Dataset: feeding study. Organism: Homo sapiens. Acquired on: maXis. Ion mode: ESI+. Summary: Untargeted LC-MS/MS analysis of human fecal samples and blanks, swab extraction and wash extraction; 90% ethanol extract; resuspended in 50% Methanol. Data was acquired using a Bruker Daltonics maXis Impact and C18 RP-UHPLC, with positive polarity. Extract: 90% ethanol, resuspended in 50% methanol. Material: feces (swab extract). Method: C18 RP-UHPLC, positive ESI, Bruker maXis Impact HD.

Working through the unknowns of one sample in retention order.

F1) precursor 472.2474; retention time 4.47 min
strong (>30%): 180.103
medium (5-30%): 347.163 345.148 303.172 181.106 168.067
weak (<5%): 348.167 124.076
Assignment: Candidate ion formulas, none certain: C23H39NO7P+ 0.24.

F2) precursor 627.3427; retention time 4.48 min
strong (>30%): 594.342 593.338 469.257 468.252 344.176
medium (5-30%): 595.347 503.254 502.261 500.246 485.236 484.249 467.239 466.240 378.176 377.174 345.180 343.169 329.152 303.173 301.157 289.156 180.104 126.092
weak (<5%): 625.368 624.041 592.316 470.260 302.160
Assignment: Ion formula probably C33H47N4O8+. This ion alone may not settle the call. Confidence 0.73.
Annotated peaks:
- 126.092 C7H12NO+
- 180.104 C10H14NO2+
- 344.176 C22H22N3O+
- 500.246 C31H34NO5+ (C2H13N3O3 lost)

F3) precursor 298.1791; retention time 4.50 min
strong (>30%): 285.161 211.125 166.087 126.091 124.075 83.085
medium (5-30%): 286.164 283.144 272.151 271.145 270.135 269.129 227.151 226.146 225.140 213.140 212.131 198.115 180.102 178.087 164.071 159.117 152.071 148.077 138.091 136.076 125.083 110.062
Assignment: Small ions: 83.085 C6H11+.

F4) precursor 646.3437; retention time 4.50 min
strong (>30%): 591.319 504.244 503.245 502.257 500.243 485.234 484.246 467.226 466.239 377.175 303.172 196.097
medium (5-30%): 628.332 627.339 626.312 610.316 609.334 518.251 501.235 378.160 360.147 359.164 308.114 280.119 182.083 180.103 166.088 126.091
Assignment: Candidate ion formulas, none certain: C38H48NO8+ 0.39. Neutral losses: H2O to 628.332, 2 H2O to 610.316.

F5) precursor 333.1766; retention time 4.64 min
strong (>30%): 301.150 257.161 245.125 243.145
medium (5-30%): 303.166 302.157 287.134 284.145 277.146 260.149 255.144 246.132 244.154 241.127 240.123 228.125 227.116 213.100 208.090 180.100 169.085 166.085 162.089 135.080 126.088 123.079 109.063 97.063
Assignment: Neutral losses: CH4O to 301.150, C2H6O to 287.134.

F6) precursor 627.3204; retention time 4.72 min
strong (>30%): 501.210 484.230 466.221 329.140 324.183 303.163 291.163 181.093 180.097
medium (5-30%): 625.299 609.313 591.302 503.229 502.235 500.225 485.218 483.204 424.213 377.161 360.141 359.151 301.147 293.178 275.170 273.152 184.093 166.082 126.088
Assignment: Candidate ion formulas, none certain: C36H43N4O6+ 0.12. Neutral losses: H2O to 609.313, 2 H2O to 591.302.

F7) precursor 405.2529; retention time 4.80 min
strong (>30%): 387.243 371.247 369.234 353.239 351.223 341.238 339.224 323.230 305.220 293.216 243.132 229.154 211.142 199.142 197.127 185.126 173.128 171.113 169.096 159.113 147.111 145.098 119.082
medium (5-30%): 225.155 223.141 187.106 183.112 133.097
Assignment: Ion formula probably C20H37O8+. The call may need more than this one scan. Much of the strong signal is not assigned to this ion.

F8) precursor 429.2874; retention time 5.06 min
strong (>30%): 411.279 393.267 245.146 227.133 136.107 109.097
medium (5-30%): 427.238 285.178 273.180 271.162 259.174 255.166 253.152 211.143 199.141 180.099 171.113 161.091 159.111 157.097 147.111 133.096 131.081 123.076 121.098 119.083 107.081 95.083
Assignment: Neutral losses: H2O to 411.279, 2 H2O to 393.267.

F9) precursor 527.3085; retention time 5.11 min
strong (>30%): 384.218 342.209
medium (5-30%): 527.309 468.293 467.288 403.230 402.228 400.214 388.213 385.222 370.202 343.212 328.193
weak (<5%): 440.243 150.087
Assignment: Candidate ion formulas, none certain: C25H43N4O8+ 0.18. Neutral losses: C2H4O2 to 467.288.

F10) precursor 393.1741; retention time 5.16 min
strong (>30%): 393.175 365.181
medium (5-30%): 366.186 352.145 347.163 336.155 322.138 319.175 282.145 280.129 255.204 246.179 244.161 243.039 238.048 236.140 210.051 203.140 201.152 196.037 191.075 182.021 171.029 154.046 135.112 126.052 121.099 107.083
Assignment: Neutral losses: CO to 365.181, C2H2O3 to 319.175.

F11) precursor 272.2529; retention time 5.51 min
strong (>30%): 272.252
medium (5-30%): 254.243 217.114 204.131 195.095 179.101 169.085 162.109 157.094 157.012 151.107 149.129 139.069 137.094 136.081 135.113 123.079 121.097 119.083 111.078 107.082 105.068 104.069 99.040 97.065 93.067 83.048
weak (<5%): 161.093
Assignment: Neutral losses: H2O to 254.243.

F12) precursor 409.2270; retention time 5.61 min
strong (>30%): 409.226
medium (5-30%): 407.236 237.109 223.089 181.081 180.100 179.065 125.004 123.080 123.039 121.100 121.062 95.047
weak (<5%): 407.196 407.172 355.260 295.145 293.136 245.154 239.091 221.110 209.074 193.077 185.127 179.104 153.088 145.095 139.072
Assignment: Small ions: 145.095 C6H13N2O2+.

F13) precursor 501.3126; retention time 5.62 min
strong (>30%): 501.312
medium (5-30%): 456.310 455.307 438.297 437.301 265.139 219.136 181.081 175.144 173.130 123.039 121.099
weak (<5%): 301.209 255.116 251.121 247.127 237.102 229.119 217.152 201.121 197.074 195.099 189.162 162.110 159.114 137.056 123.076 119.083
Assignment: Neutral losses: CH2O2 to 455.307.

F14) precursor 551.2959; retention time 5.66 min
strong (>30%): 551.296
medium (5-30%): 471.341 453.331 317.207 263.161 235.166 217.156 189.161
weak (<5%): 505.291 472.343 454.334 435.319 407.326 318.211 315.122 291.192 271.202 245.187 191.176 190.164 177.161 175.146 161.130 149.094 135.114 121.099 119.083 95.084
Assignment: Neutral losses: CH2O2 to 505.291, SO3 to 471.341.

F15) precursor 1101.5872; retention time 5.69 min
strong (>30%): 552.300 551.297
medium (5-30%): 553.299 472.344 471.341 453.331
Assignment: Ion formula probably C60H93O14S2+. Much of the strong signal is not assigned to this ion.

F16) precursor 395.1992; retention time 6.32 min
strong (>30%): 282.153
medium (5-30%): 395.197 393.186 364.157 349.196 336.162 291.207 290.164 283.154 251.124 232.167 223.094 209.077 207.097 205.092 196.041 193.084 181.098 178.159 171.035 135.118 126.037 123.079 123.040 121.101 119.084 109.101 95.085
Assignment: Ion formula probably C23H32KO3+. This ion alone may not settle the call. Much of the strong signal is not assigned to this ion.

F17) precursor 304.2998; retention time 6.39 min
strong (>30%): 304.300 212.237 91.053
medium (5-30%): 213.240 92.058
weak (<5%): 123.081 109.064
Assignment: [M]+ of C21H38N; probably Benzododecinium, CCCCCCCCCCCC[N+](C)(C)Cc1ccccc1 or a near isomer. A better scan would help confirm this. Confidence 0.90.
Candidates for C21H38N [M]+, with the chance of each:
- 90% Benzododecinium, CCCCCCCCCCCC[N+](C)(C)Cc1ccccc1
- 10% something else
Annotated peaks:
- 91.053 C7H7+
- 212.237 C14H30N+ (C7H8 lost)
- 304.300 C21H38N+ (precursor)

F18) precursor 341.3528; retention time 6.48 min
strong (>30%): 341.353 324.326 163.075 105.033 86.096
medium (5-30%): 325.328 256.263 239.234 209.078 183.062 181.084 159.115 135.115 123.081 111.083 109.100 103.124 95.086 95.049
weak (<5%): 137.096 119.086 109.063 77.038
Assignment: Likely formula C21H44N2O ([M+H]+, ion C21H45N2O+).

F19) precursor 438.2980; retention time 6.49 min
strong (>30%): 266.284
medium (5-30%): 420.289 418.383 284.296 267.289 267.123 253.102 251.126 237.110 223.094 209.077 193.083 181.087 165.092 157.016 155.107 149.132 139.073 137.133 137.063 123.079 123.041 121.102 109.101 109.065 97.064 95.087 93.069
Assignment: Ion formula probably C21H45NO6P+. Confidence 0.79.
Annotated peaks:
- 93.069 C7H9+
- 95.087 C7H11+
- 97.064 C6H9O+
- 109.065 C7H9O+
- 109.101 C8H13+
- 137.133 C10H17+
- 139.073 C8H11O2+
- 149.132 C11H17+
- 155.107 C9H15O2+
- 165.092 C10H13O2+
- 181.087 C10H13O3+
- 266.284 C18H36N+ (C3H9O6P lost)
- 284.296 C18H38NO+ (C3H7O5P lost)
- 420.289 C21H43NO5P+ (H2O lost)
